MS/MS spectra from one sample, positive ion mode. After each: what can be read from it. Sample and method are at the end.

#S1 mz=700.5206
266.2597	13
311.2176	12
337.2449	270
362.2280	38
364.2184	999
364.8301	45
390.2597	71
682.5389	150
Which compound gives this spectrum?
Ion formula C39H75NO7P+; adduct and structure open. A better scan would help confirm this. RT = 43.5 min

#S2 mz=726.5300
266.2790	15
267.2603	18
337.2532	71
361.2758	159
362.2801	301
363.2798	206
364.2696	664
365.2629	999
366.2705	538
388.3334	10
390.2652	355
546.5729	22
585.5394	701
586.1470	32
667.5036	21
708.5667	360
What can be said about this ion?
Best ion formula, uncertain: C41H75NO7P+. The selected precursor is its M+2 isotope peak. RT = 43.6 min

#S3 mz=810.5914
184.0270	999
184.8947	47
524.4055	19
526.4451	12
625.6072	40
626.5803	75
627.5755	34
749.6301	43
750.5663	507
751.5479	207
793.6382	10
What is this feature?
Best ion formula, uncertain: C46H85NO8P+. Estimated probability 0.57. RT = 43.7 min.
Annotated peaks: 751.5479 = C43H78NO7P+• | 626.5803 = C42H76NO2+ | 625.6072 = C40H81O4+ | 184.0270 = C8H9O3P+•

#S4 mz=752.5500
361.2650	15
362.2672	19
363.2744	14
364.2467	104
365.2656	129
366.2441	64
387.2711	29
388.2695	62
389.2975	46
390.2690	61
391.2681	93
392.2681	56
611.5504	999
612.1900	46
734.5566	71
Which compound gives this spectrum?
Best ion formula, uncertain: C43H79NO7P+. A better scan would help confirm this. Estimated probability 0.78. RT = 44.0 min.
Annotated peaks: 365.2656 = C22H37O4+ | 364.2467 = C21H34NO4+

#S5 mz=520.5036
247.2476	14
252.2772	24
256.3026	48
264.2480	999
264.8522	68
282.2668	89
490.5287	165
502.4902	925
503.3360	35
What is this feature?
Ion formula C34H66NO2+; adduct and structure open. A better scan would help confirm this. Some main peaks are unassigned, so the spectrum may be mixed. RT = 44.1 min

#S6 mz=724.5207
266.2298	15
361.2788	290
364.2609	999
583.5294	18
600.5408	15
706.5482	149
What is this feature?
Best ion formula, uncertain: C41H75NO7P+. A better scan would help confirm this. Estimated probability 0.80. RT = 44.2 min.
Annotated peaks: 364.2609 = C25H34NO+

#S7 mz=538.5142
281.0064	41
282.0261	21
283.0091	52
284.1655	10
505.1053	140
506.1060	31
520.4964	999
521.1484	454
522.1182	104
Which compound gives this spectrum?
Best ion formula, uncertain: C34H68NO3+. A better scan would help confirm this. RT = 44.2 min

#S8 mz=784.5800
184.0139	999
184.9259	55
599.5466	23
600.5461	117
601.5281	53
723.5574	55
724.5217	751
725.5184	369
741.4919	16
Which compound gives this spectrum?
Tentatively the lipid PC 36:3 (C44H82NO8P, [M+H]+). Estimated probability 0.58. RT = 44.3 min.
Annotated peaks: 724.5217 = C41H75NO7P+ (loss of C3H8O) | 184.0139 = C7H7NO3P+

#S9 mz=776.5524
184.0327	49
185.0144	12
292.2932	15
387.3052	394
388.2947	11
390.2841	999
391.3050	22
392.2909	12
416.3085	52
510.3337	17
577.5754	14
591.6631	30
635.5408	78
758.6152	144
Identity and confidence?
Ion formula C45H79NO7P+; adduct and structure open. A better scan would help confirm this. RT = 44.3 min

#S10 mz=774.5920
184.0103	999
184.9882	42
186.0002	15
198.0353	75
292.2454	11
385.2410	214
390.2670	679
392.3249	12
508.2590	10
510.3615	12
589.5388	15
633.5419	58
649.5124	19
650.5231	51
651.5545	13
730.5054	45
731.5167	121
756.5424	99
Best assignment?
Best ion formula, uncertain: C43H85NO8P+. A better scan would help confirm this. RT = 44.5 min

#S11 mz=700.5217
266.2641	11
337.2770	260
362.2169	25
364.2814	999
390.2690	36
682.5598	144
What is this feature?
Ion formula C39H75NO7P+; adduct and structure open. Likely class: Glycerophospholipids. A better scan would help confirm this. Estimated probability 0.97. RT = 44.6 min.
Annotated peaks: 364.2814 = C22H38NO3+

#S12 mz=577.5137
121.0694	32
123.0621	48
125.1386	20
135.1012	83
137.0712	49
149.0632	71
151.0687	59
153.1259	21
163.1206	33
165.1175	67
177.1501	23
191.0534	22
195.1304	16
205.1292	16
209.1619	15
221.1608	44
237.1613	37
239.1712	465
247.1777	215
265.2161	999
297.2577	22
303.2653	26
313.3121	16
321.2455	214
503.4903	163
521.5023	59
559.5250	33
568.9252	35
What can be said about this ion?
Ion formula C37H69O4+; adduct and structure open. A better scan would help confirm this. RT = 44.6 min

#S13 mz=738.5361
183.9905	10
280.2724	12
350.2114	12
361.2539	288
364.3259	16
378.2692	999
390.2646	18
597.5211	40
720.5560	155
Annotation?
Best ion formula, uncertain: C42H77NO7P+. A better scan would help confirm this. RT = 44.7 min

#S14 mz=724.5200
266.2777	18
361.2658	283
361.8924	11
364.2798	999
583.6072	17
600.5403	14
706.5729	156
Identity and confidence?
Best ion formula, uncertain: C41H75NO7P+. A better scan would help confirm this. RT = 45.3 min

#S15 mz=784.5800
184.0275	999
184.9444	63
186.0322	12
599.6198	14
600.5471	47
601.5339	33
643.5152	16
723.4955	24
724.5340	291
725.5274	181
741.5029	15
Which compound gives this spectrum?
Likely formula C44H82NO8P ([M+H]+, ion C44H83NO8P+). Estimated probability 0.83. RT = 45.4 min.
Annotated peaks: 725.5274 = C41H76NO7P+• | 724.5340 = C42H77O7P+• | 600.5471 = C43H70N+ | 184.0275 = C8H9O3P+•

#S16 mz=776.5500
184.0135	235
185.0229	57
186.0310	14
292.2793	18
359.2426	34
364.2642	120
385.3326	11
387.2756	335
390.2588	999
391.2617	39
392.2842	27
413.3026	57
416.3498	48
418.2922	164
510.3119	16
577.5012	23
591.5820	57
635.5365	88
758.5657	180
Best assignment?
Ion formula C45H79NO7P+; adduct and structure open. A better scan would help confirm this. RT = 45.6 min

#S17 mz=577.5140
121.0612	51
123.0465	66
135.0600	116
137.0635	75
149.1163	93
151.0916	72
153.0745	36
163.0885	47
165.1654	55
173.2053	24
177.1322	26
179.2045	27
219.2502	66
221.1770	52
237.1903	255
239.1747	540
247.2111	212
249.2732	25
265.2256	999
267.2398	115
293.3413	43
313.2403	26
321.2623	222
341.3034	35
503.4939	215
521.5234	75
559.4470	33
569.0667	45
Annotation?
Best ion formula, uncertain: C37H69O4+. A better scan would help confirm this. RT = 45.6 min

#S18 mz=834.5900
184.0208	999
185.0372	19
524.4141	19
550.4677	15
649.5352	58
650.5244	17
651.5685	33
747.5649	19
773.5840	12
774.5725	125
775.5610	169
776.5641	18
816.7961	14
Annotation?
Tentatively the lipid PC 38:3 (C46H86NO8P, [M+Na]+). Another ion of the same compound would help confirm this. Estimated probability 0.69. RT = 45.8 min.
Annotated peaks: 775.5610 = C46H80O7P+ (loss of H6NNaO) | 774.5725 = C44H82NNaO6P+ (loss of C2H4O2) | 184.0208 = C5H7NNaO5+

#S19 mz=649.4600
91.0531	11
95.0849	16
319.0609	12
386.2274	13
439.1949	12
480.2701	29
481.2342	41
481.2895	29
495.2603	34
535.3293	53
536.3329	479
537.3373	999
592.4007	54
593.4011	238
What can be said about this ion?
Tentative formulas, best first: C38H65O8+ (score 0.23, explains 69%). RT = 45.9 min

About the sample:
Organism or sample type: Homo sapiens
Acquired on: LTQ Orbitrap Velos
Preparation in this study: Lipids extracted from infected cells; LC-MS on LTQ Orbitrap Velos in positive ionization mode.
Run details: time: 12 h post-infection; treatment: icSARS-CoV delta ORF6 mutant infection; method: lipidomics, positive ionization, LTQ Orbitrap Velos; dose: MOI 5; material: cells; strain: 2B4
Study: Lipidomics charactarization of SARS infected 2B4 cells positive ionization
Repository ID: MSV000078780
